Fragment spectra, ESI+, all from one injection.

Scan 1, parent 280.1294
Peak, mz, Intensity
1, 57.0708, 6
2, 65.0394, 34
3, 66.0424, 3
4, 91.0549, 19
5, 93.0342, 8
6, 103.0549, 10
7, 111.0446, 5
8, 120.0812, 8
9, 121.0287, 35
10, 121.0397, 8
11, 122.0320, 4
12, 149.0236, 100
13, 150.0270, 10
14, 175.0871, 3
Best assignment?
Best ion formula, uncertain: C13H18N3O4+. tR 4.8 min.
Annotated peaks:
- 57.0708: C4H9+
- 65.0394: C5H5+
- 91.0549: C7H7+
- 93.0342: C6H5O+
- 103.0549: C8H7+
- 111.0446: C6H7O2+
- 120.0812: C8H10N+
- 121.0287: C7H5O2+
- 121.0397: C6H5N2O+
- 149.0236: C8H5O3+

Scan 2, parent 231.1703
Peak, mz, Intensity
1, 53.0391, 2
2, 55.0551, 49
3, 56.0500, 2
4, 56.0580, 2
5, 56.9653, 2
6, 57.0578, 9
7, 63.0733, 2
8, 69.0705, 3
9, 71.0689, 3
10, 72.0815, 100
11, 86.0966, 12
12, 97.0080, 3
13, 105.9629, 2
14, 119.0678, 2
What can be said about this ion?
[M+H]+ of C11H22N2O3; a weak lead is Valylleucine, CC(C)CC(NC(=O)C(N)C(C)C)C(=O)O or something close to it. tR 4.9 min.
Annotated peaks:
- 55.0551: C4H7+
- 72.0815: C4H10N+
- 86.0966: C5H12N+
Structure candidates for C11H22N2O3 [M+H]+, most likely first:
- Valylleucine, CC(C)CC(NC(=O)C(N)C(C)C)C(=O)O (0.59)
- ValylIsoleucine, CCC(C)C(NC(=O)C(N)C(C)C)C(=O)O (0.04)
- none of these (0.37)

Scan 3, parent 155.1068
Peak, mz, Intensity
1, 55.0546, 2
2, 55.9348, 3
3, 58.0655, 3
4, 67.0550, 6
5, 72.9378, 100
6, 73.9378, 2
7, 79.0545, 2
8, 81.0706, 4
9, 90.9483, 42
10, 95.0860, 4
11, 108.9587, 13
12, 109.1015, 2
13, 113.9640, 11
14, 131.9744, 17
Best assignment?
C9H15O2+; most likely C9H14O2 as [M+H]+. No structure assigned. Some main peaks are unassigned, so the spectrum may be mixed. tR 4.8 min.

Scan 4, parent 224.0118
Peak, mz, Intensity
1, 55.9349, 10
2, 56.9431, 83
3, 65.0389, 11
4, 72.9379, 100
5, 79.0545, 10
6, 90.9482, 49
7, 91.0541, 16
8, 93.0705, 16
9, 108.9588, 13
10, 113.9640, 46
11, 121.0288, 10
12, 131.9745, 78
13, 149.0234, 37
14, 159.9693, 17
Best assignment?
Likely inorganic or metal-containing ion. tR 4.8 min.

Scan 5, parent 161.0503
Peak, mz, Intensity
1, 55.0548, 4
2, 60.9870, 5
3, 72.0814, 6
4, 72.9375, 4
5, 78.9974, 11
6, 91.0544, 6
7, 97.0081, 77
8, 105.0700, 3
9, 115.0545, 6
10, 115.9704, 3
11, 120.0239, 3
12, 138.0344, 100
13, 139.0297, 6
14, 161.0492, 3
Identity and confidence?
Unknown. tR 4.9 min.

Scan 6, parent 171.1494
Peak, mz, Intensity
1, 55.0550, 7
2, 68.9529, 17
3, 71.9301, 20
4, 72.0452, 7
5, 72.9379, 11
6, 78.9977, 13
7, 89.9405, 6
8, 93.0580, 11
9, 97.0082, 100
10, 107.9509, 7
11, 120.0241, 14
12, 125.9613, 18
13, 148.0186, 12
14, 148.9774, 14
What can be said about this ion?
Best ion formula, uncertain: C9H19N2O+. The call may need more than this one scan. Some main peaks are unassigned, so the spectrum may be mixed. tR 4.9 min.

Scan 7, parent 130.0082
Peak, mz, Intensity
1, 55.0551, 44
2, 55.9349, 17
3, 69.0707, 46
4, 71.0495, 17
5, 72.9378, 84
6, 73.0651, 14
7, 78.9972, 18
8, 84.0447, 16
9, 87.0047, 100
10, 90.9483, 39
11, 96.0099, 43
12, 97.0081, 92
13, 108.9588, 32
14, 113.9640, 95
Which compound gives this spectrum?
Unknown. tR 4.7 min.

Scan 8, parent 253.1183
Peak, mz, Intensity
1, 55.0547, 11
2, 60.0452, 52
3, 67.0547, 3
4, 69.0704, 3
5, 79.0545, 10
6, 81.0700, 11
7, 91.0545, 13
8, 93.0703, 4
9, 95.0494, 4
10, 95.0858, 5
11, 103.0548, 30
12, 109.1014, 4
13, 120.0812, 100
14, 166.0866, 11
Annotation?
Likely Ser-phe, NC(CO)C(=O)NC(Cc1ccccc1)C(=O)O or a close isomer (C12H16N2O4, [M+H]+). Likely class: Carboxylic acids and derivatives. tR 4.6 min.
Annotated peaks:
- 55.0547: C4H7+
- 60.0452: C2H6NO+
- 79.0545: C6H7+
- 81.0700: C6H9+
- 91.0545: C7H7+
- 93.0703: C7H9+
- 95.0494: C6H7O+
- 95.0858: C7H11+
- 103.0548: C8H7+
- 109.1014: C8H13+
- 120.0812: C8H10N+
- 166.0866: C9H12NO2+ (loss of C3H5NO2)
Structure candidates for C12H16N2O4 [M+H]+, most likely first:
- Ser-phe, NC(CO)C(=O)NC(Cc1ccccc1)C(=O)O (0.73)
- none of these (0.27)

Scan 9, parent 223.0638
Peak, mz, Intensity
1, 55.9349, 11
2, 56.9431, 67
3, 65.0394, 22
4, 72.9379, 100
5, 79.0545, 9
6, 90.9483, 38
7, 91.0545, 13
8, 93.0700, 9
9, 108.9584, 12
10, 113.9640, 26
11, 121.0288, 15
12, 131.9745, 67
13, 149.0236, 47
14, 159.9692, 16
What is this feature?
Likely iron adduct ion: FeC8H15N4+. tR 4.7 min.

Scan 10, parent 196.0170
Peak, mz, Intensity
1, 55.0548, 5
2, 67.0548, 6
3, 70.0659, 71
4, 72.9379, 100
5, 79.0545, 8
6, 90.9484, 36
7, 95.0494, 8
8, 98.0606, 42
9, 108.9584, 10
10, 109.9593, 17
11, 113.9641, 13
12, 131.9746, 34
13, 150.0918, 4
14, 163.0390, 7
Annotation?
Likely inorganic or metal-containing ion. tR 4.8 min.

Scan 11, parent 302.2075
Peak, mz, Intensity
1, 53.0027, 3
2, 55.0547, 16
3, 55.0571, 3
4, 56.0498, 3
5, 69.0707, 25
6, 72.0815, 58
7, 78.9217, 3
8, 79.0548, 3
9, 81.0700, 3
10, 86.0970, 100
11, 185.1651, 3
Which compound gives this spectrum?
[M+H]+ of C14H27N3O4; a weak lead is Ile-Val-Ala, CCC(C)C(N)C(=O)NC(C(=O)NC(C)C(=O)O)C(C)C or something close to it. tR 4.8 min.
Annotated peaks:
- 55.0547: C4H7+
- 69.0707: C5H9+
- 72.0815: C4H10N+
- 86.0970: C5H12N+
Structure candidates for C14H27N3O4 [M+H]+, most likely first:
- Ile-Val-Ala, CCC(C)C(N)C(=O)NC(C(=O)NC(C)C(=O)O)C(C)C (0.18)
- Val-Ile-Ala, CCC(C)C(NC(=O)C(N)C(C)C)C(=O)NC(C)C(=O)O (0.04)
- Leu-Val-Ala, CC(C)CC(N)C(=O)NC(C(=O)NC(C)C(=O)O)C(C)C (0.03)
- none of these (0.75)

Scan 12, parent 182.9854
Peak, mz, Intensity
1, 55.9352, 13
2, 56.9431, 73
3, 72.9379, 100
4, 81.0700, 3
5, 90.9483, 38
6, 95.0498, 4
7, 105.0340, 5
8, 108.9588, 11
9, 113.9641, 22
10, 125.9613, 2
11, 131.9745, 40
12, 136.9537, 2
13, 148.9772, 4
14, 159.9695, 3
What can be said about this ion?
Likely inorganic or metal-containing ion. tR 4.8 min.

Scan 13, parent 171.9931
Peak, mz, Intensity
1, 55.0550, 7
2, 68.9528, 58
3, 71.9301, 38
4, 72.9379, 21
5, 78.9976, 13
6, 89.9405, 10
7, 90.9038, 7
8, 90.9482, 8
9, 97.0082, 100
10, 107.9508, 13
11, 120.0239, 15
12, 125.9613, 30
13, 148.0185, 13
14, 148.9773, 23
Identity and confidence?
No confident match or formula. tR 4.9 min.

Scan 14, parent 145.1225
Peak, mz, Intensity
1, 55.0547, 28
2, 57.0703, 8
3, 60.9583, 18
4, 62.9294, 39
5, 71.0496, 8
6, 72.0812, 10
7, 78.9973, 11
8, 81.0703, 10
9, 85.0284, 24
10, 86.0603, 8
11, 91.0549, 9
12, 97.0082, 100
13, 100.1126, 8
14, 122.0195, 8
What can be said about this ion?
C8H17O2+; most likely C8H16O2 as [M+H]+. No structure assigned. Some main peaks are unassigned, so the spectrum may be mixed. tR 4.9 min.

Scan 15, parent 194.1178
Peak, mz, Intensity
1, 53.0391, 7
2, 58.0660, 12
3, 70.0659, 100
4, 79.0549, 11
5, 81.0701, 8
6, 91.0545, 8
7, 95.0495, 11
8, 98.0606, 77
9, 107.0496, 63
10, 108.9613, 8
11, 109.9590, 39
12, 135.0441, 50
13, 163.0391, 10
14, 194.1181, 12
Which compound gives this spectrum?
C11H16NO2+; most likely C11H15NO2 as [M+H]+. No structure assigned. This scan alone may not settle the call. tR 4.8 min.
Annotated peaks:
- 53.0391: C4H5+
- 58.0660: C3H8N+
- 70.0659: C4H8N+
- 79.0549: C6H7+
- 81.0701: C6H9+
- 91.0545: C7H7+
- 95.0495: C6H7O+ (loss of C5H9NO)
- 98.0606: C5H8NO+ (loss of C6H8O)
- 107.0496: C7H7O+ (loss of C4H9NO)
- 135.0441: C8H7O2+ (loss of C3H9N)
- 194.1181: C11H16NO2+ (precursor)

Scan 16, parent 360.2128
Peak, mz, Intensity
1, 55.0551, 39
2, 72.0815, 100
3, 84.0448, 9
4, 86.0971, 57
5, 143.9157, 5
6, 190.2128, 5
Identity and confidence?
[M+H]+ of C16H29N3O6; a weak lead is Ile-Val-Glu, CCC(C)C(N)C(=O)NC(C(=O)NC(CCC(=O)O)C(=O)O)C(C)C or something close to it. Likely class: Polypeptides. tR 4.7 min.
Annotated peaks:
- 55.0551: C4H7+
- 72.0815: C4H10N+
- 84.0448: C4H6NO+
- 86.0971: C5H12N+
Structure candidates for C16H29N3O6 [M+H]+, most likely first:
- Ile-Val-Glu, CCC(C)C(N)C(=O)NC(C(=O)NC(CCC(=O)O)C(=O)O)C(C)C (0.28)
- Leu-Val-Glu, CC(C)CC(N)C(=O)NC(C(=O)NC(CCC(=O)O)C(=O)O)C(C)C (0.06)
- Val-Ile-Glu, CCC(C)C(NC(=O)C(N)C(C)C)C(=O)NC(CCC(=O)O)C(=O)O (0.04)
- none of these (0.62)

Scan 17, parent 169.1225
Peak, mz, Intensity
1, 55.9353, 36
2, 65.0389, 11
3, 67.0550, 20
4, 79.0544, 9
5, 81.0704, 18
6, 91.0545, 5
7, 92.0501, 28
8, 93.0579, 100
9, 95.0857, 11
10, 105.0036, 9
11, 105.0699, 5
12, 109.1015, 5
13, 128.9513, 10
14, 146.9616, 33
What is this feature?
C10H17O2+; most likely C10H16O2 as [M+H]+. No structure assigned. Some main peaks are unassigned, so the spectrum may be mixed. tR 4.7 min.

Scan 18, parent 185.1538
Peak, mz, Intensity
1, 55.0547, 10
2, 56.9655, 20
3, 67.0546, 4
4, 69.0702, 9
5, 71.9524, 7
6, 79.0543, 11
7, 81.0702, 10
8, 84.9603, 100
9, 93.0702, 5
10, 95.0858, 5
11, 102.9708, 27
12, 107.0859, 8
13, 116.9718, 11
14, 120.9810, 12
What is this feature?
C11H21O2+; most likely C11H20O2 as [M+H]+. No structure assigned. Some main peaks are unassigned, so the spectrum may be mixed. tR 4.8 min.

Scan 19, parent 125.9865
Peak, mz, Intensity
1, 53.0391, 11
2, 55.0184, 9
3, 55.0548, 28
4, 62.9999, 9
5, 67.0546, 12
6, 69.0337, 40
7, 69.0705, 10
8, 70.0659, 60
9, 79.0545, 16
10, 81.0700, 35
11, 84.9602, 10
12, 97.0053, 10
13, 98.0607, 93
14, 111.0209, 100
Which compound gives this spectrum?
No annotation. tR 4.8 min.

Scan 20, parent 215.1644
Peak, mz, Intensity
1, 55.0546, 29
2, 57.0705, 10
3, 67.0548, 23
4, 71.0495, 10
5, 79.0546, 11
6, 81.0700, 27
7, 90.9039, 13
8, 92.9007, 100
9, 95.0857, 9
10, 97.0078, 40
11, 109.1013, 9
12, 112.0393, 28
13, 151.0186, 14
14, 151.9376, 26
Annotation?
Composition C12H23O3+; not identified further. This scan alone may not settle the call. Some main peaks are unassigned, so the spectrum may be mixed. tR 4.7 min.

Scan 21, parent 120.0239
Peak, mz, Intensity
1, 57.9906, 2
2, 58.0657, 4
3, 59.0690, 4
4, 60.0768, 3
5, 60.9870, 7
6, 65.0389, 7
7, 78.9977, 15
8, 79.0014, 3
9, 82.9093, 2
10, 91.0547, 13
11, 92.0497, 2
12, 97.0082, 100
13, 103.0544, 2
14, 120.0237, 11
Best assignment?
Unknown. tR 4.6 min.

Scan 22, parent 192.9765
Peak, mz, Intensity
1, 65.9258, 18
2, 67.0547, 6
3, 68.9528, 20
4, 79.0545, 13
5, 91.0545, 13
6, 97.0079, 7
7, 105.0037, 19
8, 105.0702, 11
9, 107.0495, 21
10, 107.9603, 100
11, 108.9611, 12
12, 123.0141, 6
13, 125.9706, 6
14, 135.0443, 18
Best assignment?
Unknown. tR 4.7 min.

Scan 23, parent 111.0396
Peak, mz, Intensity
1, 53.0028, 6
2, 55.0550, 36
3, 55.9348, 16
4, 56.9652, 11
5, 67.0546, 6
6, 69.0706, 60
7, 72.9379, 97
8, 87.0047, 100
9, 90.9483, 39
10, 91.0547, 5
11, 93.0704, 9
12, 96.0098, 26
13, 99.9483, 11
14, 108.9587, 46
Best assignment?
Unknown. tR 4.9 min.

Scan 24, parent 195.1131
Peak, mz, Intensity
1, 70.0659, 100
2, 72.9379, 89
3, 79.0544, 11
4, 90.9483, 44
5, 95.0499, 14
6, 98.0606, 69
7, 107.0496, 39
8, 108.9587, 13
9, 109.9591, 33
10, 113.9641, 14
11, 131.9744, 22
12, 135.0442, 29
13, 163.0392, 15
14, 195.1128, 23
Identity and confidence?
Best ion formula, uncertain: C10H15N2O2+. tR 4.8 min.
Annotated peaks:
- 70.0659: C4H8N+
- 79.0544: C6H7+
- 95.0499: C6H7O+
- 98.0606: C5H8NO+ (loss of C5H7NO)
- 107.0496: C7H7O+ (loss of C3H8N2O)
- 135.0442: C8H7O2+ (loss of C2H8N2)
- 195.1128: C10H15N2O2+ (precursor)

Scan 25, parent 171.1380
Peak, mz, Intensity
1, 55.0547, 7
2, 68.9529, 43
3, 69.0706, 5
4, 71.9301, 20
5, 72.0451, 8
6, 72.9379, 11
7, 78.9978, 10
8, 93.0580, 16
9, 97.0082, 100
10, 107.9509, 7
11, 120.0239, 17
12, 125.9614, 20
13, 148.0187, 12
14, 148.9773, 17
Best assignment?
C10H19O2+; most likely C10H18O2 as [M+H]+. No structure assigned. Some main peaks are unassigned, so the spectrum may be mixed. tR 4.8 min.

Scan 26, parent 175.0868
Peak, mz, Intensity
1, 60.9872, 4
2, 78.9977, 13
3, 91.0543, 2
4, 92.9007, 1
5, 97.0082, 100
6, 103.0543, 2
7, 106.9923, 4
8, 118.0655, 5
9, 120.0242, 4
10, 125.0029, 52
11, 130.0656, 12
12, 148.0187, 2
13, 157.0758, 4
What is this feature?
Best ion formula, uncertain: C10H11N2O+. tR 4.7 min.

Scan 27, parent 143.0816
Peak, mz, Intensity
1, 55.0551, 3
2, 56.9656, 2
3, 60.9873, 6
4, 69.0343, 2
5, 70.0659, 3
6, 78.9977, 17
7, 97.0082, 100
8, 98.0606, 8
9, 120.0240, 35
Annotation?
Best ion formula, uncertain: C6H11N2O2+. Some main peaks are unassigned, so the spectrum may be mixed. tR 4.9 min.

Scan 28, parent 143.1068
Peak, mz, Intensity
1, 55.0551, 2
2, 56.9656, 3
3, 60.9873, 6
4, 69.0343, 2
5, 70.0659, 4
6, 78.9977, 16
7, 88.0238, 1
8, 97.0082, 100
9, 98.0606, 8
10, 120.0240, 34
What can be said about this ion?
Best ion formula, uncertain: C8H15O2+. The call may need more than this one scan. Some main peaks are unassigned, so the spectrum may be mixed. tR 4.7 min.

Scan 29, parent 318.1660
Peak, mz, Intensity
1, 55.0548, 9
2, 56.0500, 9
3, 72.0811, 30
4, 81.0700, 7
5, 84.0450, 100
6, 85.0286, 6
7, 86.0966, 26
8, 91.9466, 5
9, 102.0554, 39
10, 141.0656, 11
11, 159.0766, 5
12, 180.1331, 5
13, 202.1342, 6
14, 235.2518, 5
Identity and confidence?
C13H24N3O6+; most likely C13H23N3O6 as [M+H]+. No structure assigned. tR 4.9 min.
Annotated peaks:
- 55.0548: C4H7+
- 56.0500: C3H6N+
- 72.0811: C4H10N+
- 81.0700: C6H9+
- 84.0450: C4H6NO+
- 85.0286: C4H5O2+
- 86.0966: C5H12N+
- 102.0554: C4H8NO2+
- 141.0656: C6H9N2O2+
- 159.0766: C6H11N2O3+
- 202.1342: C12H16N3+
Structure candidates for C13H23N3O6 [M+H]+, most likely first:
- Leu-Glu-Gly, CC(C)CC(N)C(=O)NC(CCC(=O)O)C(=O)NCC(=O)O (0.13)
- Glu-Gly-Leu, CC(C)CC(NC(=O)CNC(=O)C(N)CCC(=O)O)C(=O)O (0.11)
- Glu-Gly-Ile, CCC(C)C(NC(=O)CNC(=O)C(N)CCC(=O)O)C(=O)O (0.10)
- Glu-Val-Ala, CC(NC(=O)C(NC(=O)C(N)CCC(=O)O)C(C)C)C(=O)O (0.08)
- Gly-Glu-Leu, CC(C)CC(NC(=O)C(CCC(=O)O)NC(=O)CN)C(=O)O (0.06)
- none of these (0.52)

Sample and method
Acquired on: Thermo-Fisher Q-Orbitrap MS/MS
Study design: Non-targeted UHPLC-Q-Exactive screening of pyrrolizidine alkaloids in Chinese medicinal plants. Runs are plant extracts.
Preparation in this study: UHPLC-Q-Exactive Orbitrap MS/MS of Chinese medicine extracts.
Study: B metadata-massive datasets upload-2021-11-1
